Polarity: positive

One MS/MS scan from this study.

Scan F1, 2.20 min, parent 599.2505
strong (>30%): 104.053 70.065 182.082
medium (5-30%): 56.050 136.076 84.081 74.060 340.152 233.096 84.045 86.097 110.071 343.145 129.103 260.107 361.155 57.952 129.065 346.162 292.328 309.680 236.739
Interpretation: Fragments with one fitting formula: 136.076 C8H10NO+, 129.103 C6H13N2O+, 129.065 C5H9N2O2+, 110.071 C5H8N3+, 86.097 C5H12N+, 84.081 C5H10N+, 84.045 C4H6NO+, 74.060 C3H8NO+, 70.065 C4H8N+, 56.050 C3H6N+. Possible markers: 70.065 (proline immonium). No confident formula. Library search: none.
